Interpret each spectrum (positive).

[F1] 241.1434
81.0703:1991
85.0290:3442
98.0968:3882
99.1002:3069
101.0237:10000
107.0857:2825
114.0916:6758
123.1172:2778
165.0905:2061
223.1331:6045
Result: C13H21O4+; most likely C13H20O4 as [M+H]+. No structure assigned. Retention 3.6 min.
Peak formulas, by exact mass: 223.1331 C13H19O3+ (H2O lost) | 165.0905 C10H13O2+ (C3H8O2 lost) | 123.1172 C9H15+ | 107.0857 C8H11+ | 101.0237 C4H5O3+ | 85.0290 C4H5O2+ | 81.0703 C6H9+

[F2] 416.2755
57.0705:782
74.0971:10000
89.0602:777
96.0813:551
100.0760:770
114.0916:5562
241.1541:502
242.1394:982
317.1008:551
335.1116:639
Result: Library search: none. Candidate ion formulas, none certain: C20H38N3O6+ 0.39. Small ions: 114.0916 C6H12NO+, 100.0760 C5H10NO+, 96.0813 C6H10N+, 89.0602 C4H9O2+, 74.0971 C4H12N+, 57.0705 C4H9+. Retention 3.7 min.

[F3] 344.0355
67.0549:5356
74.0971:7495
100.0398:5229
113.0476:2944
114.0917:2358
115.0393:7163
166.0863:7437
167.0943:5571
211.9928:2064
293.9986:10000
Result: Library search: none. Candidate ion formulas, none certain: C14H15ClNO5S+ 0.25. Mass differences fit C5H8O4 to 211.9928. Small ions: 115.0393 C5H7O3+, 114.0917 C6H12NO+, 100.0398 C4H6NO2+, 74.0971 C4H12N+. Retention 3.7 min.

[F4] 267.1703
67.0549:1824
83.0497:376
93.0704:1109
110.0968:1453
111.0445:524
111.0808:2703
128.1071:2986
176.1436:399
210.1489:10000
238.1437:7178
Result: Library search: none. Candidate ion formulas, none certain: C14H23N2O3+ 0.67. Assuming C14H23N2O3+: assigned ions: 238.1437 C13H20NO3+, 210.1489 C12H20NO2+, 128.1071 C7H14NO+, 111.0808 C7H11O+, 111.0445 C6H7O2+, 110.0968 C7H12N+, 93.0704 C7H9+, 67.0549 C5H7+. Retention 3.8 min.

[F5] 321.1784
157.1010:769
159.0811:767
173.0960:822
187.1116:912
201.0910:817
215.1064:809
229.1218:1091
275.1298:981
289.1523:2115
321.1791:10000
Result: C15H26N2NaO4+; most likely C15H26N2O4 as [M+Na]+. No structure assigned. Another ion of the same compound would help confirm this. Retention 3.8 min.
Peak formulas, by exact mass: 321.1791 precursor | 289.1523 C14H22N2NaO3+ (CH4O lost) | 215.1064 C14H15O2+ | 201.0910 C13H13O2+ | 187.1116 C13H15O+ | 173.0960 C12H13O+ | 159.0811 C11H11O+ | 157.1010 C12H13+

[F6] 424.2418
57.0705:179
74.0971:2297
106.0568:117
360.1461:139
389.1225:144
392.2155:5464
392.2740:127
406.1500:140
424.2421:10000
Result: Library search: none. Candidate ion formulas, none certain: C25H34N3OS+ 0.49. Mass differences fit CH4O to 392.2155. Small ions: 74.0971 C4H12N+. Retention 3.8 min.

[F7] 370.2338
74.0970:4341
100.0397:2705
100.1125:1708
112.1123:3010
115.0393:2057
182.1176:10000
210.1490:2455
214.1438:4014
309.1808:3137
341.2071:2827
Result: Tentative composition C18H32N3O5+. Retention 3.8 min.
Peak formulas, by exact mass: 341.2071 C17H29N2O5+ (CH3N lost) | 309.1808 C16H25N2O4+ (C2H7NO lost) | 214.1438 C11H20NO3+ | 210.1490 C12H20NO2+ | 182.1176 C10H16NO2+ | 115.0393 C5H7O3+ | 112.1123 C7H14N+ | 100.1125 C6H14N+ | 100.0397 C4H6NO2+ | 74.0970 C4H12N+

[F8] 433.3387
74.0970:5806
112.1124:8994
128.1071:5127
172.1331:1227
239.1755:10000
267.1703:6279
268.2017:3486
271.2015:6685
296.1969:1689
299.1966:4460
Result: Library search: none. No formula scored well. Small ions: 128.1071 C7H14NO+, 112.1124 C7H14N+, 74.0970 C4H12N+. Retention 3.8 min.

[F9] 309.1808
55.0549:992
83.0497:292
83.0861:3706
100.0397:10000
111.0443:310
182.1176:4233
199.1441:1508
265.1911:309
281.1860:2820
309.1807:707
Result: Tentative composition C16H25N2O4+. Retention 3.9 min.
Peak formulas, by exact mass: 309.1807 precursor | 281.1860 C15H25N2O3+ (CO lost) | 199.1441 C10H19N2O2+ | 182.1176 C10H16NO2+ | 100.0397 C4H6NO2+ | 83.0861 C6H11+ | 55.0549 C4H7+

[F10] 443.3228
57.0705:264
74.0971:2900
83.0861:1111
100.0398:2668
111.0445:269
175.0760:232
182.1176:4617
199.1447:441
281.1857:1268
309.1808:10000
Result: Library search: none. Candidate ion formulas, none certain: C22H43N4O5+ 0.18. Small ions: 100.0398 C4H6NO2+, 83.0861 C6H11+, 74.0971 C4H12N+. Retention 3.9 min.

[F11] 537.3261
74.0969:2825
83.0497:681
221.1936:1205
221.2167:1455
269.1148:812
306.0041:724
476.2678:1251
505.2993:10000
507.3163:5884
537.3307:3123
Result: Tentative composition C25H46N4NaO7+. Another ion of the same compound would help confirm this. Retention 3.9 min.

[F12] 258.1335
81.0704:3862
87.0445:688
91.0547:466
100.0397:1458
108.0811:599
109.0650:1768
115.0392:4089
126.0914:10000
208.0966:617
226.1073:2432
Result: C12H20NO5+; most likely C12H19NO5 as [M+H]+. No structure assigned. Retention 3.9 min.
Peak formulas, by exact mass: 226.1073 C11H16NO4+ (CH4O lost) | 208.0966 C11H14NO3+ (CH6O2 lost) | 126.0914 C7H12NO+ | 115.0392 C5H7O3+ | 109.0650 C7H9O+ | 108.0811 C7H10N+ | 100.0397 C4H6NO2+ | 91.0547 C7H7+ | 87.0445 C4H7O2+ | 81.0704 C6H9+

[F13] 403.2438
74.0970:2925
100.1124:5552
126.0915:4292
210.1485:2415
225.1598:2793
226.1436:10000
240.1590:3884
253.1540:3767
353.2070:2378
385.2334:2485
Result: C19H35N2O7+; most likely C19H34N2O7 as [M+H]+. No structure assigned. Retention 3.9 min.
Peak formulas, by exact mass: 385.2334 C19H33N2O6+ (H2O lost) | 353.2070 C18H29N2O5+ (CH6O2 lost) | 226.1436 C12H20NO3+ | 225.1598 C12H21N2O2+ | 210.1485 C12H20NO2+ | 126.0915 C7H12NO+ | 100.1124 C6H14N+ | 74.0970 C4H12N+

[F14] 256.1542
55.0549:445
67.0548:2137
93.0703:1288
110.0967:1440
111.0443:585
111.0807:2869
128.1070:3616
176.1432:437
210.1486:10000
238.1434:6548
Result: C13H22NO4+; most likely C13H21NO4 as [M+H]+. No structure assigned. Retention 3.9 min.
Peak formulas, by exact mass: 238.1434 C13H20NO3+ (H2O lost) | 210.1486 C12H20NO2+ (CH2O2 lost) | 176.1432 C12H18N+ (CH4O4 lost) | 128.1070 C7H14NO+ | 111.0807 C7H11O+ | 111.0443 C6H7O2+ | 110.0967 C7H12N+ | 93.0703 C7H9+ | 67.0548 C5H7+ | 55.0549 C4H7+

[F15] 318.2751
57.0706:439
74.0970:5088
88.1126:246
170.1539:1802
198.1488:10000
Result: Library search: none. Candidate ion formulas, none certain: C16H36N3O3+ 0.17. Small ions: 170.1539 C10H20NO+, 74.0970 C4H12N+. Retention 3.9 min.

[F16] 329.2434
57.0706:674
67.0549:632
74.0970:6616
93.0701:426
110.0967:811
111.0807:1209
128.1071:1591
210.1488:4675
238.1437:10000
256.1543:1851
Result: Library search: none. Candidate ion formulas, none certain: C17H33N2O4+ 0.54. The first would be C17H32N2O4 as [M+H]+. Assuming C17H33N2O4+: peaks explained: 256.1543 C13H22NO4+, 210.1488 C12H20NO2+, 128.1071 C7H14NO+, 111.0807 C7H11O+, 110.0967 C7H12N+, 93.0701 C7H9+, 74.0970 C4H12N+, 67.0549 C5H7+, 57.0706 C4H9+. Retention 4.0 min.

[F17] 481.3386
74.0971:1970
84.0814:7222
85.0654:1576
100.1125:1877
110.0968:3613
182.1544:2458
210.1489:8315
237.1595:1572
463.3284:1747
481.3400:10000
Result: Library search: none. Candidate ion formulas, none certain: C25H45N4O5+ 0.44. Mass differences fit H2O to 463.3284. Small ions: 110.0968 C7H12N+, 100.1125 C6H14N+, 85.0654 C5H9O+, 84.0814 C5H10N+, 74.0971 C4H12N+. Commonly read as 84.0814 (lysine or pipecolate immonium), though other structures fit. Retention 4.0 min.

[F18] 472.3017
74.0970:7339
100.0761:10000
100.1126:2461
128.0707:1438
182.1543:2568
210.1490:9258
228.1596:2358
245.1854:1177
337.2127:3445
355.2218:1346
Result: C23H42N3O7+; most likely C23H41N3O7 as [M+H]+. No structure assigned. Retention 4.0 min.
Peak formulas, by exact mass: 337.2127 C18H29N2O4+ | 228.1596 C12H22NO3+ | 210.1490 C12H20NO2+ | 182.1543 C11H20NO+ | 128.0707 C6H10NO2+ | 100.1126 C6H14N+ | 100.0761 C5H10NO+ | 74.0970 C4H12N+

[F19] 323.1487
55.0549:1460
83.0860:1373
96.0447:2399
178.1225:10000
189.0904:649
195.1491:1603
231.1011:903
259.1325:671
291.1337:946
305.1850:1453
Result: Tentative composition C17H23O6+. Some main peaks are unassigned, so the spectrum may be mixed. Retention 4.1 min.

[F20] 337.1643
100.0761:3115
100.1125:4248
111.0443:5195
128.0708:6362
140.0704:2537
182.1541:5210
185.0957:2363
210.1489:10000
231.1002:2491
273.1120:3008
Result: C18H25O6+; most likely C18H24O6 as [M+H]+. No structure assigned. Retention 4.1 min.

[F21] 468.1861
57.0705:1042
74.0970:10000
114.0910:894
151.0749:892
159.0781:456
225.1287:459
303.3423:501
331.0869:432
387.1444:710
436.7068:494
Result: Tentative composition C22H30NO10+. Another ion of the same compound would help confirm this. Retention 4.1 min.
Peak formulas, by exact mass: 387.1444 C21H23O7+ (CH7NO3 lost) | 225.1287 C16H17O+ | 151.0749 C9H11O2+ | 114.0910 C6H12NO+ | 74.0970 C4H12N+ | 57.0705 C4H9+

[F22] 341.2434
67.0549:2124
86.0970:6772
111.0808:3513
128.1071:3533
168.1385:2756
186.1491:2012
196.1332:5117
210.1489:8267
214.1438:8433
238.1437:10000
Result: Tentative composition C18H33N2O4+. Retention 4.2 min.
Peak formulas, by exact mass: 238.1437 C13H20NO3+ | 214.1438 C11H20NO3+ | 210.1489 C12H20NO2+ | 196.1332 C11H18NO2+ | 186.1491 C10H20NO2+ | 168.1385 C10H18NO+ | 128.1071 C7H14NO+ | 111.0808 C7H11O+ | 86.0970 C5H12N+ | 67.0549 C5H7+

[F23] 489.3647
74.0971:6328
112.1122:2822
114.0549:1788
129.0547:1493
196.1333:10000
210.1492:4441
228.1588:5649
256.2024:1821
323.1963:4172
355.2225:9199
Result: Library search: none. No formula scored well. Small ions: 129.0547 C6H9O3+, 114.0549 C5H8NO2+, 112.1122 C7H14N+, 74.0971 C4H12N+. Retention 4.2 min.

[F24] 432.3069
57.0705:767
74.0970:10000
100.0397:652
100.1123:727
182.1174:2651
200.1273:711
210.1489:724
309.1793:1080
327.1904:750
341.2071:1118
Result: Tentative composition C21H42N3O6+. Another ion of the same compound would help confirm this. Retention 4.3 min.
Peak formulas, by exact mass: 210.1489 C12H20NO2+ | 182.1174 C10H16NO2+ | 100.1123 C6H14N+ | 100.0397 C4H6NO2+ | 74.0970 C4H12N+ | 57.0705 C4H9+

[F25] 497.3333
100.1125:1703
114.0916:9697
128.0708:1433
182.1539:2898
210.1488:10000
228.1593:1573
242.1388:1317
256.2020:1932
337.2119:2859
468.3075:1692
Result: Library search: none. Candidate ion formulas, none certain: C25H45N4O6+ 0.16. Small ions: 128.0708 C6H10NO2+, 114.0916 C6H12NO+, 100.1125 C6H14N+. Retention 4.3 min.

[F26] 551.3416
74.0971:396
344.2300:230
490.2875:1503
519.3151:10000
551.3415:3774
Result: Tentative composition C26H48N4NaO7+. Another ion of the same compound would help confirm this. Retention 4.3 min.
Peak formulas, by exact mass: 551.3415 precursor | 519.3151 C25H44N4NaO6+ (CH4O lost)

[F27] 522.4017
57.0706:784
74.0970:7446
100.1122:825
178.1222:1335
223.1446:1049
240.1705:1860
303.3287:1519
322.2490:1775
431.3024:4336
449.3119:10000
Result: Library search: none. No formula scored well. Small ions: 100.1122 C6H14N+, 74.0970 C4H12N+. Retention 4.3 min.

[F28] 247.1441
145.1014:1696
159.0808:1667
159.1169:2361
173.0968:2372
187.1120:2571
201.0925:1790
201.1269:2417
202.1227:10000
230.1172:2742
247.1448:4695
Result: Tentative composition C14H19N2O2+. Retention 4.3 min.
Peak formulas, by exact mass: 247.1448 precursor | 230.1172 C14H16NO2+ (NH3 lost) | 202.1227 C13H16NO+ (CH3NO lost) | 201.0925 C13H13O2+ (CH6N2 lost) | 187.1120 C13H15O+ (CH4N2O lost) | 173.0968 C12H13O+ (C2H6N2O lost) | 159.1169 C12H15+ (C2H4N2O2 lost) | 159.0808 C11H11O+ (C3H8N2O lost) | 145.1014 C11H13+

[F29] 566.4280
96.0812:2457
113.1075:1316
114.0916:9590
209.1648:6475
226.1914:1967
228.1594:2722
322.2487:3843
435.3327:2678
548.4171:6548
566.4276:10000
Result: [M+H]+ of C30H55N5O5; best candidate, uncertain: O=C1CCCCCNC(=O)CCCCCNC(=O)CCCCCNC(=O)CCCCCNC(=O)CCCCCN1. Retention 4.3 min.
Peak formulas, by exact mass: 566.4276 precursor | 548.4171 C30H54N5O4+ (H2O lost) | 228.1594 C12H22NO3+ | 226.1914 C12H24N3O+ | 209.1648 C12H21N2O+ | 114.0916 C6H12NO+ | 113.1075 C6H13N2+ | 96.0812 C6H10N+
Possible structures for C30H55N5O5 [M+H]+ (probability): 58% O=C1CCCCCNC(=O)CCCCCNC(=O)CCCCCNC(=O)CCCCCNC(=O)CCCCCN1 | 42% other

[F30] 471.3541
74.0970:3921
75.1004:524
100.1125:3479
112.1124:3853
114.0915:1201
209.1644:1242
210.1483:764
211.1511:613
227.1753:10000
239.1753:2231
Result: Tentative composition C24H47N4O5+. Another ion of the same compound would help confirm this. Retention 4.5 min.
Peak formulas, by exact mass: 239.1753 C13H23N2O2+ | 227.1753 C12H23N2O2+ | 114.0915 C6H12NO+ | 112.1124 C7H14N+ | 100.1125 C6H14N+ | 74.0970 C4H12N+

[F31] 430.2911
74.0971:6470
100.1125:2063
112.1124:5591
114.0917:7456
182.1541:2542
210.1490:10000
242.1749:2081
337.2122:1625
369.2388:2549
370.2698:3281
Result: Tentative composition C21H40N3O6+. Retention 4.6 min.
Peak formulas, by exact mass: 369.2388 C19H33N2O5+ (C2H7NO lost) | 337.2122 C18H29N2O4+ (C3H11NO2 lost) | 242.1749 C13H24NO3+ | 210.1490 C12H20NO2+ | 182.1541 C11H20NO+ | 114.0917 C6H12NO+ | 112.1124 C7H14N+ | 100.1125 C6H14N+ | 74.0971 C4H12N+

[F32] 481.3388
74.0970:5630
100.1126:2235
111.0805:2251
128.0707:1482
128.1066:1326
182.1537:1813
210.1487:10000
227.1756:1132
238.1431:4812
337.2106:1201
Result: Tentative composition C25H45N4O5+. Another ion of the same compound would help confirm this. Retention 4.6 min.
Peak formulas, by exact mass: 238.1431 C11H18N4O2+• | 227.1756 C12H23N2O2+ | 210.1487 C12H20NO2+ | 182.1537 C11H20NO+ | 128.1066 C7H14NO+ | 128.0707 C6H10NO2+ | 111.0805 C7H11O+ | 100.1126 C6H14N+ | 74.0970 C4H12N+

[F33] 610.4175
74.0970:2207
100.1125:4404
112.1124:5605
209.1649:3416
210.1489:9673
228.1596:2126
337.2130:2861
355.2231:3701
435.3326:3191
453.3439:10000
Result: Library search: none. No formula scored well. Small ions: 112.1124 C7H14N+, 100.1125 C6H14N+, 74.0970 C4H12N+. Retention 4.6 min.

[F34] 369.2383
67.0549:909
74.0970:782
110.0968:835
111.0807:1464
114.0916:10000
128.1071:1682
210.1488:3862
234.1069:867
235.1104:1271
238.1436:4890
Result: C19H33N2O5+; most likely C19H32N2O5 as [M+H]+. No structure assigned. Retention 4.7 min.
Peak formulas, by exact mass: 238.1436 C13H20NO3+ | 210.1488 C12H20NO2+ | 128.1071 C7H14NO+ | 114.0916 C6H12NO+ | 111.0807 C7H11O+ | 110.0968 C7H12N+ | 74.0970 C4H12N+ | 67.0549 C5H7+

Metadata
Source given for the study: environmental samples
Acquired on: Q Exactive
Setting: shipboard incubation experiment
Method: LC-MS/MS positive mode, Q Exactive
Material: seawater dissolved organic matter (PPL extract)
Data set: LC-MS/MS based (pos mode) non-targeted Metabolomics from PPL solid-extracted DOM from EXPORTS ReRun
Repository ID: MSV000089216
